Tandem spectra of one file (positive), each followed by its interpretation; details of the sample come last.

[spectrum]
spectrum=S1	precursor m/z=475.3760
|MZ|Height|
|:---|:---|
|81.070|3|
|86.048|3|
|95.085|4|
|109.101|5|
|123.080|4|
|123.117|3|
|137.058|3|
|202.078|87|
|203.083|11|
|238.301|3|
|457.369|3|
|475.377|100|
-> Low-mass fragments fit 123.080 C8H11O+, 109.101 C8H13+. Ranked ion formulas (unconfirmed): C28H52NaO4+ (score 0.23, explains 77%). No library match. It comes off at 11.5 min.

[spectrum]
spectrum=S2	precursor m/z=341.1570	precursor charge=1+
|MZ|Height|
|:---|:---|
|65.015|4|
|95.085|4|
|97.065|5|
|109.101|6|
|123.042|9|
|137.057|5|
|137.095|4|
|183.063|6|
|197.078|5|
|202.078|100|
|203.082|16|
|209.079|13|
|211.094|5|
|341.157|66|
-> Best ion formula, uncertain: C15H26NaO7+. This spectrum alone may not be enough to confirm it. It comes off at 11.5 min.

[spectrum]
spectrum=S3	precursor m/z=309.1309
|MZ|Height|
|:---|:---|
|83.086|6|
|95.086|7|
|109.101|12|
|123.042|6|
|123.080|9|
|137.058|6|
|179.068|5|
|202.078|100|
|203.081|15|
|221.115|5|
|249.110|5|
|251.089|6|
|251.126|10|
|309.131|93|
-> Best ion formula, uncertain: C14H22NaO6+. It comes off at 11.5 min.

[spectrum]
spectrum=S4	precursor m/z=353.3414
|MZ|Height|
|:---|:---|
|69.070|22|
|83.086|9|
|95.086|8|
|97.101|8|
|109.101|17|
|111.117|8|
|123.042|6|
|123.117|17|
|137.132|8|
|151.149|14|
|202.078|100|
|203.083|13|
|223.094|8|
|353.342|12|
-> C23H45O2+; most likely C23H44O2 as [M+H]+. No structure assigned. It comes off at 11.5 min.

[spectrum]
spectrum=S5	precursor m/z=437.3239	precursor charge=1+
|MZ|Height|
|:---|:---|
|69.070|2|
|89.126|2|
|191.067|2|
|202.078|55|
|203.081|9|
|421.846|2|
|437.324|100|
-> Ranked ion formulas (unconfirmed): C30H45S+ (score 0.12, explains 56%). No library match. It comes off at 11.5 min.

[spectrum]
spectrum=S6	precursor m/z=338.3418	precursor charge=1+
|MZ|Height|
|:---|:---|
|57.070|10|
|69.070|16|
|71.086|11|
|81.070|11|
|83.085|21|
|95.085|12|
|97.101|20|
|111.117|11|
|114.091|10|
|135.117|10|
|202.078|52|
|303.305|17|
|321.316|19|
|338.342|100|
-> The ion is C22H44NO+. It comes off at 11.5 min.
Assigned peaks: m/z 338.342 C22H44NO+ precursor; m/z 321.316 C22H41O+ loss of NH3; m/z 303.305 C22H39+ loss of H2O + NH3; m/z 135.117 C10H15+; m/z 114.091 C6H12NO+; m/z 111.117 C8H15+; m/z 97.101 C7H13+; m/z 95.085 C7H11+; m/z 83.085 C6H11+; m/z 81.070 C6H9+; m/z 71.086 C5H11+; m/z 69.070 C5H9+; m/z 57.070 C4H9+

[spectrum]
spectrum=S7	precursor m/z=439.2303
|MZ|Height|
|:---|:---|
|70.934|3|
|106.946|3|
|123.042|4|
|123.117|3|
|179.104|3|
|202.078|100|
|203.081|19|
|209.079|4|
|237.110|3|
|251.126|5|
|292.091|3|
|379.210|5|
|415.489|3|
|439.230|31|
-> Best ion formula, uncertain: C21H36NaO8+. It comes off at 11.5 min.
Assigned peaks: m/z 439.230 C21H36NaO8+ precursor; m/z 379.210 C19H32NaO6+ loss of C2H4O2; m/z 251.126 C12H20NaO4+; m/z 123.042 C5H8NaO2+

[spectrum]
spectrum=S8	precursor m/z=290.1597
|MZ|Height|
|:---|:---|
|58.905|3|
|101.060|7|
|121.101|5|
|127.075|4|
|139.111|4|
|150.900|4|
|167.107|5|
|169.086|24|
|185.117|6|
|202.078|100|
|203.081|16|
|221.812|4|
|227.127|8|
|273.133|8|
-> Best ion formula, uncertain: C13H24NO6+. Some main peaks are unassigned, so the spectrum may be mixed. It comes off at 11.5 min.

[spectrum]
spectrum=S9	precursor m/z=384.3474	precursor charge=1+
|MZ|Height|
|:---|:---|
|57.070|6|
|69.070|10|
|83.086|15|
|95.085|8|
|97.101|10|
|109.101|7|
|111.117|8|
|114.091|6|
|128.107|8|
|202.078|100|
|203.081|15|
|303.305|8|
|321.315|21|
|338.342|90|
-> C23H46NO3+; most likely C23H45NO3 as [M+H]+. No structure assigned. It comes off at 11.5 min.
Assigned peaks: m/z 338.342 C22H44NO+ loss of CH2O2; m/z 321.315 C22H41O+ loss of CH5NO2; m/z 303.305 C22H39+ loss of CH7NO3; m/z 128.107 C7H14NO+; m/z 114.091 C6H12NO+; m/z 111.117 C8H15+; m/z 109.101 C8H13+; m/z 97.101 C7H13+; m/z 95.085 C7H11+; m/z 83.086 C6H11+; m/z 69.070 C5H9+; m/z 57.070 C4H9+

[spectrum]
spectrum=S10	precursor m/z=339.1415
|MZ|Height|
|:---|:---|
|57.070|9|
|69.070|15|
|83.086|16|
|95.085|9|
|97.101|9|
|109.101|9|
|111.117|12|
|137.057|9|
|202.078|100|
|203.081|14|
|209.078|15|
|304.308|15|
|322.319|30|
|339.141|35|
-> Best ion formula, uncertain: C15H24NaO7+. A better scan would help confirm this. It comes off at 11.5 min.

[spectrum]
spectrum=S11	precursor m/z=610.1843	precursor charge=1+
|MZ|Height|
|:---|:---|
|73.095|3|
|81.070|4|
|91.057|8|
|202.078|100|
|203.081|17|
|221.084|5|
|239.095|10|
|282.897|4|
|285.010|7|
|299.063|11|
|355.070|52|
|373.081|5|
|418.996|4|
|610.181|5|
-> Reads as siloxane background ion. It comes off at 11.6 min.

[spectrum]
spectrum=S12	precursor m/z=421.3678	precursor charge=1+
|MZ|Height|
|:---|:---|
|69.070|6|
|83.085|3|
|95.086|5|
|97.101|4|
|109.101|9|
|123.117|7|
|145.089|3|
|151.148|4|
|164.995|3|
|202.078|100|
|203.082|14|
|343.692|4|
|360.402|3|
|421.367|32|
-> The ion is C27H49O3+. It comes off at 11.6 min.

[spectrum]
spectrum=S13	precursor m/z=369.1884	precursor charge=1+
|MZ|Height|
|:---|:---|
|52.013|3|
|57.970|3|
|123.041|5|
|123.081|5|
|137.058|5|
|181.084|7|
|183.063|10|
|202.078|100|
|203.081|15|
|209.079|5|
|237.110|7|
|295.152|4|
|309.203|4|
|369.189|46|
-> Best ion formula, uncertain: C17H30NaO7+. It comes off at 11.6 min.

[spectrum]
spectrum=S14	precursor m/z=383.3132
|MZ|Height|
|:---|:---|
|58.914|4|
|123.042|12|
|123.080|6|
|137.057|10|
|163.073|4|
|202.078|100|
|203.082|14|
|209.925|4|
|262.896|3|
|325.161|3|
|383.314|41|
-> Low-mass fragments fit 123.080 C8H11O+. Ranked ion formulas (unconfirmed): C21H44NaO4+ (score 0.09, explains 66%). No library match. It comes off at 11.6 min.

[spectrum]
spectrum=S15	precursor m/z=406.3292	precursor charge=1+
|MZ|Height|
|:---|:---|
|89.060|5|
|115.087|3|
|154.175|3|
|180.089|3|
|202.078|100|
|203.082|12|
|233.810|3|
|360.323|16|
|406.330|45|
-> The ion is C23H45NNaO3+. This ion alone may not settle the call. It comes off at 11.6 min.

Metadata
Listed for the study as a whole: Synechococcus, environmental samples
Instrument: Orbitrap Exploris 480
Preparation in this study: Seawater DOM extracted by PPL SPE, mixed with Synechococcus methanol extract, redissolved in 50% methanol. Hypersil Gold C18 column, water/acetonitrile with 0.1% formic acid gradient, Orbitrap Exploris 480, HESI positive mode, MS2 DDA.
Sample: method: Pos mode, MS2, Orbitrap Exploris 480, C18; material: marine DOM extract only
Data set: DOM Interlab Ring Trial LCMS - Lab 26
Tags: LCMS, DOM, Algal, Interlab
